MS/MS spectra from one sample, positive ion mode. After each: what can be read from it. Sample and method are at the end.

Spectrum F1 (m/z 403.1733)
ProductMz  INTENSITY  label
70.0655  0.03
81.0699  0.04  C6H9+
84.0447  0.05
86.9237  0.04
95.0491  0.04  C6H7O+
111.0274  0.03
130.0499  0.05
144.1014  0.04
149.0959  0.03  C10H13O+
229.0841  0.05  C12H14NaO3+
367.1515  0.13
370.2379  0.07
371.1469  0.19  C19H24NaO6+
385.1626  0.37  C20H26NaO6+
386.1637  0.06
403.1737  1.00  C20H28NaO7+ (precursor)
What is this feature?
Ion formula probably C20H28NaO7+. Estimated probability 0.74. Eluted at 2.3 min.

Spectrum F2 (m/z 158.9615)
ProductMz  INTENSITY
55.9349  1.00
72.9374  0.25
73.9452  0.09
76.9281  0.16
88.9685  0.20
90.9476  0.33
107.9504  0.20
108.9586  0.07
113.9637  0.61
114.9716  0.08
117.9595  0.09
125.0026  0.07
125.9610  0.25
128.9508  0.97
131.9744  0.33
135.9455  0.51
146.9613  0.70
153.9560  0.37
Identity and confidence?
Reads as inorganic or metal-containing ion. Estimated probability 0.80. Eluted at 2.3 min.

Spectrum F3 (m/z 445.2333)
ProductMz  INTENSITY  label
87.0442  0.07  C4H7O2+
109.1013  0.11  C8H13+
143.0860  0.09  C11H11+
155.0858  0.04  C12H11+
169.0890  0.08
170.0965  0.10  C12H12N+
172.1123  0.08  C12H14N+
182.0970  0.10  C13H12N+
184.1122  0.09  C13H14N+
187.0994  0.12  C12H13NO+•
188.1066  0.11  C12H14NO+
201.1028  0.04  C12H13N2O+
237.1235  0.08  C12H17N2O3+
240.1011  0.15  C15H14NO2+
241.1333  0.19  C15H17N2O+
242.1179  0.06  C15H16NO2+
258.1133  0.16  C15H16NO3+
268.0968  0.19  C16H14NO3+
275.1387  0.04  C15H19N2O3+
285.1230  1.00  C16H17N2O3+
286.1053  0.09
286.1300  0.12  C13H20NO6+
287.1394  0.11  C16H19N2O3+
297.2092  0.08
303.1333  0.51  C16H19N2O4+
325.1541  0.08  C19H21N2O3+
389.1709  0.15  C20H25N2O6+
409.2104  0.16  C24H29N2O4+
410.1994  0.09
413.2430  0.37
427.2236  0.55  C24H31N2O5+
428.2270  0.07
Which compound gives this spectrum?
Ion formula probably C24H33N2O6+. Estimated probability 0.74. Eluted at 2.3 min.

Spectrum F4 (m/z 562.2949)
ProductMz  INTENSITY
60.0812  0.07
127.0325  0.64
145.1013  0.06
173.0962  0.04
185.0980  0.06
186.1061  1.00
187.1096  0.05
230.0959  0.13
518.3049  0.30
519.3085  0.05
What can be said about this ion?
Neutral losses: CO2 to 518.3049. By mass alone: 145.1013 C11H13+, 60.0812 C3H10N+. Eluted at 2.4 min.

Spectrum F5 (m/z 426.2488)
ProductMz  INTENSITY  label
58.0657  0.09  C3H8N+
67.0546  0.02  C5H7+
79.0545  0.04  C6H7+
83.0492  0.02  C5H7O+
84.0808  0.02  C5H10N+
93.0700  0.02  C7H9+
100.1120  0.10  C6H14N+
109.1012  0.16  C8H13+
131.0855  0.04  C10H11+
143.0857  0.04  C11H11+
144.1018  0.07  C7H14NO2+
145.0649  0.02  C10H9O+
145.1011  0.05  C11H13+
147.0802  0.02  C10H11O+
155.0856  0.02  C12H11+
162.1130  0.02  C7H16NO3+
171.1171  0.02  C13H15+
173.0961  0.02  C12H13O+
181.1016  0.02  C14H13+
183.1171  0.06  C14H15+
185.1334  0.02  C14H17+
197.0961  0.02  C14H13O+
213.1262  0.02
236.1496  0.13  C10H22NO5+
237.1636  0.05
281.1523  0.02  C19H21O2+
283.1688  0.05  C19H23O2+
299.1640  0.04  C19H23O3+
301.1788  0.06  C19H25O3+
309.1466  0.02
327.1606  0.05  C20H23O4+
329.1743  0.02  C20H25O4+
345.1699  0.02  C20H25O5+
363.1808  0.02  C20H27O6+
408.2372  0.04  C22H34NO6+
426.2489  1.00  C22H36NO7+ (precursor)
Identity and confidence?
Ion formula probably C22H36NO7+. Estimated probability 0.72. Eluted at 2.4 min.

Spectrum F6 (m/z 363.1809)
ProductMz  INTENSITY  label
69.0703  0.57  C5H9+
76.0396  0.50
81.0701  0.85  C6H9+
93.0701  0.41  C7H9+
95.0857  0.67  C7H11+
105.0701  0.55  C8H9+
107.0857  0.45  C8H11+
117.0699  0.43  C9H9+
119.0858  0.37  C9H11+
129.0696  0.46  C10H9+
131.0858  0.82  C10H11+
133.1014  0.47  C10H13+
138.0550  0.70
143.0859  0.77  C11H11+
145.1014  0.80  C11H13+
155.0855  0.44  C12H11+
169.1016  0.53  C13H13+
171.0804  0.43  C12H11O+
171.1174  0.52  C13H15+
173.0963  0.40  C12H13O+
181.1015  0.62  C14H13+
183.1170  0.66  C14H15+
195.1172  0.71  C15H15+
235.1494  0.44  C18H19+
237.1639  1.00  C18H21+
253.1585  0.94  C18H21O+
255.1755  0.40  C18H23O+
271.1674  0.45
281.1527  0.93  C19H21O2+
283.1685  0.45  C19H23O2+
298.1794  0.40
299.1617  0.87
309.1478  0.54  C20H21O3+
327.1584  0.46  C20H23O4+
344.1869  0.60
363.1806  0.80  C20H27O6+ (precursor)
Identity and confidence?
Ion C20H27O6+, likely [M+H]+ of C20H26O6; structure open. Estimated probability 0.89. Eluted at 2.4 min.

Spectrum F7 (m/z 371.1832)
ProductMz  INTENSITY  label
353.1727  1.00  C20H26NaO4+
354.1761  0.13
371.1837  0.57  C20H28NaO5+ (precursor)
Annotation?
Ion C20H28NaO5+, likely [M+Na]+ of C20H28O5; structure open. Estimated probability 0.89. Eluted at 2.5 min.

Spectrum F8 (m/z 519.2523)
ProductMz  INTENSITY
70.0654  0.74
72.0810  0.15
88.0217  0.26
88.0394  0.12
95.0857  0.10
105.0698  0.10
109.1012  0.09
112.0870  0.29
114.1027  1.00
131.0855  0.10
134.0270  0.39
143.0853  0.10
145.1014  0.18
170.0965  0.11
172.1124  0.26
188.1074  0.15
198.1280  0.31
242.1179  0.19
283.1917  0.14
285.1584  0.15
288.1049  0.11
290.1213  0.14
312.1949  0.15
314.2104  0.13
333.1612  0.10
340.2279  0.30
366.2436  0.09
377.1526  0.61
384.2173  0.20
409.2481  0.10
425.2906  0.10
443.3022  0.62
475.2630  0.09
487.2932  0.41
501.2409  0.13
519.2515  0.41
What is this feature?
Neutral losses: H2O to 501.2409. By mass alone: 172.1124 C12H14N+, 170.0965 C12H12N+, 145.1014 C11H13+, 143.0853 C11H11+, 131.0855 C10H11+, 109.1012 C8H13+, 105.0698 C8H9+, 95.0857 C7H11+, 88.0394 C3H6NO2+, 72.0810 C4H10N+, 70.0654 C4H8N+. Eluted at 2.6 min.

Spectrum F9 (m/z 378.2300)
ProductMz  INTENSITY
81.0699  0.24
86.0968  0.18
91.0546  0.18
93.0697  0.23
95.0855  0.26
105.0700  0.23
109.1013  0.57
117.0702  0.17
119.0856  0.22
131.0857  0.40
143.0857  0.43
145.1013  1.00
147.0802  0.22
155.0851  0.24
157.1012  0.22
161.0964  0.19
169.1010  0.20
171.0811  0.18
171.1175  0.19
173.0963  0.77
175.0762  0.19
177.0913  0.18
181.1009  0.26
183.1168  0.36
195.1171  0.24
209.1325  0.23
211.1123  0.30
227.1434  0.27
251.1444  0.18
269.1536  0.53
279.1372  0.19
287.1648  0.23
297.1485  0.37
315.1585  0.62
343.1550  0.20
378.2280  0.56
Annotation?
By mass alone: 171.1175 C13H15+, 169.1010 C13H13+, 157.1012 C12H13+, 155.0851 C12H11+, 145.1013 C11H13+, 143.0857 C11H11+, 131.0857 C10H11+, 119.0856 C9H11+, 117.0702 C9H9+, 109.1013 C8H13+, 105.0700 C8H9+, 95.0855 C7H11+, 93.0697 C7H9+, 91.0546 C7H7+, 86.0968 C5H12N+, 81.0699 C6H9+. Eluted at 2.6 min.

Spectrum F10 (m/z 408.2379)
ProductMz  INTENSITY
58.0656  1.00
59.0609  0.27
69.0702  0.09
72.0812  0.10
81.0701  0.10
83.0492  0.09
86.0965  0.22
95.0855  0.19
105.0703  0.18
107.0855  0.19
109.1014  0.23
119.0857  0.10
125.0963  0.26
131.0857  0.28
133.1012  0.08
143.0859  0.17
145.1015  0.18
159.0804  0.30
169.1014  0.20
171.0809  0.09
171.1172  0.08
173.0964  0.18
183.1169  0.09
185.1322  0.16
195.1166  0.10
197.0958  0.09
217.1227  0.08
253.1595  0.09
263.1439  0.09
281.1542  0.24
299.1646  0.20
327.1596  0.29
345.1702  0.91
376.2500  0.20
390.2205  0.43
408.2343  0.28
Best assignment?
By mass alone: 171.1172 C13H15+, 169.1014 C13H13+, 145.1015 C11H13+, 143.0859 C11H11+, 133.1012 C10H13+, 131.0857 C10H11+, 125.0963 C8H13O+, 119.0857 C9H11+, 109.1014 C8H13+, 107.0855 C8H11+, 105.0703 C8H9+, 95.0855 C7H11+, 86.0965 C5H12N+, 83.0492 C5H7O+, 81.0701 C6H9+, 72.0812 C4H10N+, 69.0702 C5H9+, 59.0609 C2H7N2+, 58.0656 C3H8N+. Eluted at 2.6 min.

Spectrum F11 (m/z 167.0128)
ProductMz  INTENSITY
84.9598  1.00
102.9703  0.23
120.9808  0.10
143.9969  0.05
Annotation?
Reads as inorganic or metal-containing ion. Estimated probability 0.80. Eluted at 2.7 min.

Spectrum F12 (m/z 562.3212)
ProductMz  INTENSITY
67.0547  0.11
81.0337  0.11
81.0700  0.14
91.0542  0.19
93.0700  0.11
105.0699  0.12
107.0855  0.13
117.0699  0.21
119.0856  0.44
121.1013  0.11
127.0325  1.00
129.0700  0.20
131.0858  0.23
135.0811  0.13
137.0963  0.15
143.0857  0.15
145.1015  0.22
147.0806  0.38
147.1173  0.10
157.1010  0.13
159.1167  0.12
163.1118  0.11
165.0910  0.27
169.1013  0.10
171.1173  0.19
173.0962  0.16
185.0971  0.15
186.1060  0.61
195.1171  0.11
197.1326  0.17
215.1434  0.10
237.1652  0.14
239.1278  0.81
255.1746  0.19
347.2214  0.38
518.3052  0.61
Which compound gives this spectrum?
By mass alone: 171.1173 C13H15+, 169.1013 C13H13+, 159.1167 C12H15+, 157.1010 C12H13+, 147.1173 C11H15+, 145.1015 C11H13+, 143.0857 C11H11+, 137.0963 C9H13O+, 135.0811 C9H11O+, 131.0858 C10H11+, 129.0700 C10H9+, 121.1013 C9H13+, 119.0856 C9H11+, 117.0699 C9H9+, 107.0855 C8H11+, 105.0699 C8H9+, 93.0700 C7H9+, 91.0542 C7H7+, 81.0700 C6H9+, 81.0337 C5H5O+, 67.0547 C5H7+. Eluted at 2.8 min.

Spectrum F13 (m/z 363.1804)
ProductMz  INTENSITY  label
69.0702  0.13  C5H9+
81.0700  0.13  C6H9+
91.0542  0.11  C7H7+
93.0699  0.12  C7H9+
95.0855  0.12  C7H11+
105.0699  0.35  C8H9+
111.0804  0.14  C7H11O+
119.0855  0.11  C9H11+
129.0698  0.29  C10H9+
131.0856  0.32  C10H11+
133.1012  1.00  C10H13+
143.0855  0.38  C11H11+
145.1012  0.28  C11H13+
155.0855  0.11  C12H11+
159.0805  0.12  C11H11O+
161.0962  0.76  C11H13O+
161.1324  0.29  C12H17+
169.1011  0.18  C13H13+
171.1168  0.93  C13H15+
173.0962  0.15  C12H13O+
181.1011  0.11  C14H13+
183.1169  0.56  C14H15+
185.1324  0.13  C14H17+
189.1274  0.39  C13H17O+
195.1169  0.12  C15H15+
197.1325  0.12  C15H17+
211.1119  0.11  C15H15O+
229.1224  0.15  C15H17O2+
239.1793  0.28  C18H23+
249.1636  0.15  C19H21+
267.1740  0.41  C19H23O+
283.1689  0.13  C19H23O2+
285.1844  0.31  C19H25O2+
295.1686  0.33
311.1633  0.15
313.1790  0.19
Annotation?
Ion C20H27O6+, likely [M+H]+ of C20H26O6; structure open. Estimated probability 0.77. Eluted at 2.8 min.

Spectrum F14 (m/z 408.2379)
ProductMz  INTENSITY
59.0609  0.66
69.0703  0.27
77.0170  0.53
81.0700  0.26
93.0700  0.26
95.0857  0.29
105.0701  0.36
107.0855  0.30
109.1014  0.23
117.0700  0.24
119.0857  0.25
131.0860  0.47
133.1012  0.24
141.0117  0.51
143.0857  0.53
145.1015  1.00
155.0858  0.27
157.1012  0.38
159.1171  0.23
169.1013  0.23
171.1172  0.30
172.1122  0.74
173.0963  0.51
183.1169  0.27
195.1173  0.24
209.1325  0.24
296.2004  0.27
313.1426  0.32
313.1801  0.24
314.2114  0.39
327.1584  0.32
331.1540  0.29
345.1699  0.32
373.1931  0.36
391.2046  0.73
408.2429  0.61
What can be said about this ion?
By mass alone: 172.1122 C12H14N+, 171.1172 C13H15+, 169.1013 C13H13+, 159.1171 C12H15+, 157.1012 C12H13+, 155.0858 C12H11+, 145.1015 C11H13+, 143.0857 C11H11+, 133.1012 C10H13+, 131.0860 C10H11+, 119.0857 C9H11+, 117.0700 C9H9+, 109.1014 C8H13+, 107.0855 C8H11+, 105.0701 C8H9+, 95.0857 C7H11+, 93.0700 C7H9+, 81.0700 C6H9+, 69.0703 C5H9+, 59.0609 C2H7N2+. Eluted at 2.8 min.

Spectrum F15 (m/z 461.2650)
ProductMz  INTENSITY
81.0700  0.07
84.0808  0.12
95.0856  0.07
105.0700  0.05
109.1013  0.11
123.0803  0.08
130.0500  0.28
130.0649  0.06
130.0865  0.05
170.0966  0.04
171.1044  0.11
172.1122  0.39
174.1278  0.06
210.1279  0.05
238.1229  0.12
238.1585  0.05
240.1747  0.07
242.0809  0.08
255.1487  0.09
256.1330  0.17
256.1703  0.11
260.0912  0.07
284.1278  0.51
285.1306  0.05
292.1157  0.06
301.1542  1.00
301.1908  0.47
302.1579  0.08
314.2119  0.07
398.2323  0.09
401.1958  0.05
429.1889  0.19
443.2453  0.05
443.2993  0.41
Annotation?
By mass alone: 174.1278 C12H16N+, 172.1122 C12H14N+, 130.0649 C9H8N+, 130.0500 C5H8NO3+, 109.1013 C8H13+, 95.0856 C7H11+, 84.0808 C5H10N+, 81.0700 C6H9+. Ranked ion formulas (unconfirmed): C25H37N2O6+, score 0.11. Eluted at 2.9 min.

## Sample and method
Source given for the study: environmental samples
Instrument: Q Exactive
Preparation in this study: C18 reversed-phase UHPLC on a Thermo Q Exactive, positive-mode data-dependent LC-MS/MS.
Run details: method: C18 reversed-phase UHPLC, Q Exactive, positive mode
Dataset: EMP 500 Metabolomics
Repository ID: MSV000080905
